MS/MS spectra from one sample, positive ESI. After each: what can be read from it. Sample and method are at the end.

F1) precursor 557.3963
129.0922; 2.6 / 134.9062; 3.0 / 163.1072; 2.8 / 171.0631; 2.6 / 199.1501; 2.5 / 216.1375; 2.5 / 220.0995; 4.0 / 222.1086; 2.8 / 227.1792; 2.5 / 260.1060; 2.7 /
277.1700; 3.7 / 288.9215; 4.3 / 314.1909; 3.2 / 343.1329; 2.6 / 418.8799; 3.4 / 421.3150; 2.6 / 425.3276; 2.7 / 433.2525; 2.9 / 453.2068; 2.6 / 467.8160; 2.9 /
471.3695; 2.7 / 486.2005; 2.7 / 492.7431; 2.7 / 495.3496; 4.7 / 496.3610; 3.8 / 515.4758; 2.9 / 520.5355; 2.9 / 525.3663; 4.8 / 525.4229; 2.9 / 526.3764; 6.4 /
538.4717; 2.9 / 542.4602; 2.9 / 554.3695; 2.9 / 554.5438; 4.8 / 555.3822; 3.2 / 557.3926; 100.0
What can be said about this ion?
Tentative composition C31H54N2NaO5+. A better scan would help confirm this. tR 489 s.

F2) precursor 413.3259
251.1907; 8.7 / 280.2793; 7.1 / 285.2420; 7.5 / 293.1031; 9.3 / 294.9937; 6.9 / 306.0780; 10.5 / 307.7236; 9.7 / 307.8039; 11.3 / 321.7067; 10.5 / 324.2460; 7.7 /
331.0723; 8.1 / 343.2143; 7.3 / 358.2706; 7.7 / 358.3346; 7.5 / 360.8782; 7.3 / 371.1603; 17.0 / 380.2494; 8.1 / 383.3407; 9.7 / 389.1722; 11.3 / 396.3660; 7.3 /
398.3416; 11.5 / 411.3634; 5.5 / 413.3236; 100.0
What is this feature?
Tentative composition C22H46NaO5+. Another ion of the same compound would help confirm this. tR 493 s.

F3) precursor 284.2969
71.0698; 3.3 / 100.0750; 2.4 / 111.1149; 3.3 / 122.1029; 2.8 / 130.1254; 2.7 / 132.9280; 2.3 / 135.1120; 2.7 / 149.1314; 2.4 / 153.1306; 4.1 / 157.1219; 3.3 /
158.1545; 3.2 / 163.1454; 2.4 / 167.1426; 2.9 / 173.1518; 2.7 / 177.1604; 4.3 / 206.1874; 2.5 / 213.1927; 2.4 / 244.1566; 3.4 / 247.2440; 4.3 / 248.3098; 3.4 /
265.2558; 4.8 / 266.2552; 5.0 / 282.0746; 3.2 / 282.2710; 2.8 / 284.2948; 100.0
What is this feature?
Tentative composition C18H38NO+. A better scan would help confirm this. tR 537 s.

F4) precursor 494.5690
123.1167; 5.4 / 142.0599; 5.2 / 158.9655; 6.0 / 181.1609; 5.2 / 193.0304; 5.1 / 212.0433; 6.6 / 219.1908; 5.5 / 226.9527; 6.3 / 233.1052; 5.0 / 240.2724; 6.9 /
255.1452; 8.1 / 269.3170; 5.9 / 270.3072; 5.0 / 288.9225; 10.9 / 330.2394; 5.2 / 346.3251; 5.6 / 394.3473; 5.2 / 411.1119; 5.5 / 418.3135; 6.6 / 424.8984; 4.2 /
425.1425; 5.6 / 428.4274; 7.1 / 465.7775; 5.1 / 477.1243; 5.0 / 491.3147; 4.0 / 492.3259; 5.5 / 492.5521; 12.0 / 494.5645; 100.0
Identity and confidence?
Tentative composition C34H72N+. A better scan would help confirm this. tR 563 s.

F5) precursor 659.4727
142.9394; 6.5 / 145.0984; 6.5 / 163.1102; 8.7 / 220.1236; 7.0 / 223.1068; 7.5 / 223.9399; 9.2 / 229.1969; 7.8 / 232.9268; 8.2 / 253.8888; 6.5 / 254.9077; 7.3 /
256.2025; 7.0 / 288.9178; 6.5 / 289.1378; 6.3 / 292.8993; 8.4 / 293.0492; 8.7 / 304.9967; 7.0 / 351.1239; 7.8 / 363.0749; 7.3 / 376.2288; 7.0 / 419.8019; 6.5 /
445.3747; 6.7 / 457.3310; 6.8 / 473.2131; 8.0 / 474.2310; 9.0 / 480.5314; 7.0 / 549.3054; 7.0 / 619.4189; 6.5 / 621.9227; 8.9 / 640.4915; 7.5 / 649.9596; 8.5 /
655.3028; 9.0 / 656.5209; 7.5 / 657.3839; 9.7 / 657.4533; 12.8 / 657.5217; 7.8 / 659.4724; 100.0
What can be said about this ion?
Tentative composition C34H68NaO10+. Another ion of the same compound would help confirm this. tR 578 s.

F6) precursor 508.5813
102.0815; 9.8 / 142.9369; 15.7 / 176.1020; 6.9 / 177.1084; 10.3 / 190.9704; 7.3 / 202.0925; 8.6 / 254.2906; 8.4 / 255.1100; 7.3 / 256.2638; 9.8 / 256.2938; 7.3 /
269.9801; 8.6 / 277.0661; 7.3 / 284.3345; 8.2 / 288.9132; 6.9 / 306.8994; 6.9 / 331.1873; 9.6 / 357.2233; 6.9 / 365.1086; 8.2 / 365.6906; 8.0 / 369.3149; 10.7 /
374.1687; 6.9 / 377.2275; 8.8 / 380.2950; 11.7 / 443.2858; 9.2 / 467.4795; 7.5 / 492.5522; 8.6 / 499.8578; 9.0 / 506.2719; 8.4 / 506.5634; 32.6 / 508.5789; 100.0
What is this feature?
Tentative composition C35H74N+. tR 591 s.

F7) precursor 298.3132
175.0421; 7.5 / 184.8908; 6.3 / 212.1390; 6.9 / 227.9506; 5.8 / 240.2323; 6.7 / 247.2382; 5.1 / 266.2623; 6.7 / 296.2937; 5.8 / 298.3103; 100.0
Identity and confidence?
Tentative composition C19H40NO+. A better scan would help confirm this. tR 628 s.

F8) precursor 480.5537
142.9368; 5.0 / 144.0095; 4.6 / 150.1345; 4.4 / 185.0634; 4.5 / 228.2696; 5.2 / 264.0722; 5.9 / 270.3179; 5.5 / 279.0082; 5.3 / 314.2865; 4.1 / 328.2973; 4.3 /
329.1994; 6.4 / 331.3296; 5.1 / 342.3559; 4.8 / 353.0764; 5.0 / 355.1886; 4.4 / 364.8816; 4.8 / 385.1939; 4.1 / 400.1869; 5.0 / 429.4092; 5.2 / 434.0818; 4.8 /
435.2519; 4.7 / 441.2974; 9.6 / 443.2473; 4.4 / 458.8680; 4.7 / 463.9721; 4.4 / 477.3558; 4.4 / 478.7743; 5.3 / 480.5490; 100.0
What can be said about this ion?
Tentative composition C33H70N+. A better scan would help confirm this. tR 634 s.

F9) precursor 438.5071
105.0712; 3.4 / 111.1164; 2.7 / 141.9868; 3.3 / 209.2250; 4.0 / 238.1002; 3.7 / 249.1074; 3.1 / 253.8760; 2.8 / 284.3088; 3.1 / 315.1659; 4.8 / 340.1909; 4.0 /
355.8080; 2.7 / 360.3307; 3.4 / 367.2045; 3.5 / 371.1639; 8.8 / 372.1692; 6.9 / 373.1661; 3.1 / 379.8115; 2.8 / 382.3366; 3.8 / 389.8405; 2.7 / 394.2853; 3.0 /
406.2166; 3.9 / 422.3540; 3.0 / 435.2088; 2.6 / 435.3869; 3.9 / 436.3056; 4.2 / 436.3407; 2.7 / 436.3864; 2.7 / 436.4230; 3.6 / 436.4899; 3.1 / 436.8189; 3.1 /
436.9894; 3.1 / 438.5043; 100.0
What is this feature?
Tentative composition C30H64N+. A better scan would help confirm this. tR 638 s.

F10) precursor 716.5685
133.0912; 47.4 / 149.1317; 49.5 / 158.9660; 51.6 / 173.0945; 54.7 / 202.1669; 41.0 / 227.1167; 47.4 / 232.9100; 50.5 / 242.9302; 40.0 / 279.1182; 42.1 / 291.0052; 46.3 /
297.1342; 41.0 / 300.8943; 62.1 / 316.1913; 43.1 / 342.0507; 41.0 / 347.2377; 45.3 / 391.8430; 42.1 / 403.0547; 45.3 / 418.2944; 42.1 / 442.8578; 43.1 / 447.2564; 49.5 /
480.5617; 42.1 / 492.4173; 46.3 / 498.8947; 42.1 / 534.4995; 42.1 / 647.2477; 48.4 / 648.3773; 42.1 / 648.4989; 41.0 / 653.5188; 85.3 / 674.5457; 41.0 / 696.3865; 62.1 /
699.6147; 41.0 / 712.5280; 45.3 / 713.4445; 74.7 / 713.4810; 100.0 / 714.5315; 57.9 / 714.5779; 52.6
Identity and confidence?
Tentative composition C40H78NO9+. Another ion of the same compound would help confirm this. tR 639 s.

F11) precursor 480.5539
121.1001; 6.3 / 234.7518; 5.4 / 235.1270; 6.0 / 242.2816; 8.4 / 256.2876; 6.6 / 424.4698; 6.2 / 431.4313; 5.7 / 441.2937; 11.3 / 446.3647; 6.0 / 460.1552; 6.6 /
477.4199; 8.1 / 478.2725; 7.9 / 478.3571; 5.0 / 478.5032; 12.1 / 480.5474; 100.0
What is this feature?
Tentative composition C33H70N+. A better scan would help confirm this. tR 665 s.

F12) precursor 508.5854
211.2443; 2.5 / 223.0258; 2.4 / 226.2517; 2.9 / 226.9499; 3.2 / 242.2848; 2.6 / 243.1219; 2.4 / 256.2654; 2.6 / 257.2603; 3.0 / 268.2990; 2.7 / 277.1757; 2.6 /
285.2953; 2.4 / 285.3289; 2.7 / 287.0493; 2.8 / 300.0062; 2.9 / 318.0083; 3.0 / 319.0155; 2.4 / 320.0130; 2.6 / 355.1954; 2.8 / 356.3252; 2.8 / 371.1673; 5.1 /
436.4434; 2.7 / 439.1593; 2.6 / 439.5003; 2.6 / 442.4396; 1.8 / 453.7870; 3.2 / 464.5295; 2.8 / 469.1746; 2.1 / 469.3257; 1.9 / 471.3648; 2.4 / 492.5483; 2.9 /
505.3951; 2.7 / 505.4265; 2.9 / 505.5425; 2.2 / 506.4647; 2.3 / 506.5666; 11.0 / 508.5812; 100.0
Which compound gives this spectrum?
Tentative composition C35H74N+. A better scan would help confirm this. tR 682 s.

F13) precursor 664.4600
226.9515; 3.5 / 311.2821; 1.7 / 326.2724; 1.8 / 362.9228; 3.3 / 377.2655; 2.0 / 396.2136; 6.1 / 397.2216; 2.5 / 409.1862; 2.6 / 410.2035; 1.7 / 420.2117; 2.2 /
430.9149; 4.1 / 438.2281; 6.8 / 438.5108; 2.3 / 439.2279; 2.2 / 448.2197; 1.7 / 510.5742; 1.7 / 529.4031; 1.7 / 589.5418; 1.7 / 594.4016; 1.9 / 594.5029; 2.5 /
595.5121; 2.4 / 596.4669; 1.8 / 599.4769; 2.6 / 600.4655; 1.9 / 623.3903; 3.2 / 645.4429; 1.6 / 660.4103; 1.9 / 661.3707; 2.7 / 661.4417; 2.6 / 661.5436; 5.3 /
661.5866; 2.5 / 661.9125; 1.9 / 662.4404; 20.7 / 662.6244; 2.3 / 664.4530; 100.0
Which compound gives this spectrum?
Tentative composition C42H64O4P+. What was isolated is the M+1 isotope of that ion. tR 701 s.

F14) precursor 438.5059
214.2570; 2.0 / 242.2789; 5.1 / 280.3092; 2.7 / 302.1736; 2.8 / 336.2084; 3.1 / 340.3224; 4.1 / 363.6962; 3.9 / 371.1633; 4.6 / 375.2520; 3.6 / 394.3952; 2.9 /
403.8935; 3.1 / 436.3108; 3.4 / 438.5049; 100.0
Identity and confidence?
Tentative composition C30H64N+. A better scan would help confirm this. tR 707 s.

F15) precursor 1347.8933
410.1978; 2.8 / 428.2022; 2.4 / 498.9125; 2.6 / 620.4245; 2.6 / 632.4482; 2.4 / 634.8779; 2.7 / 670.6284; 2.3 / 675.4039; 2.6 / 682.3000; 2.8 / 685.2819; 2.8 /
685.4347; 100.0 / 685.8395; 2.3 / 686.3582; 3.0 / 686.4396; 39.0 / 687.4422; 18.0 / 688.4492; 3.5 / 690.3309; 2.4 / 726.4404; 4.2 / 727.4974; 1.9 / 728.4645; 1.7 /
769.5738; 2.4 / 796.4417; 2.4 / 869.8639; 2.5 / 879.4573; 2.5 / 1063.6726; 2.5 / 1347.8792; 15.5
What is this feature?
Composition C84H126NaO8P2+; not identified further. Another ion of the same compound would help confirm this. Much of the strong signal is not assigned to this ion. tR 721 s.

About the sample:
Species: Cyanobacteria
MS platform: maXis
Study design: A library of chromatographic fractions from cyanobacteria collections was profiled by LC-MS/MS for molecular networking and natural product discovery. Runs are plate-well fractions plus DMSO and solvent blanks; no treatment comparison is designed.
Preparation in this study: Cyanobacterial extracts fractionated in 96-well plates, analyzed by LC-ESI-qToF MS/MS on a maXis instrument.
Method: LC-ESI-qToF MS/MS, maXis
Project: Cyanobacteria
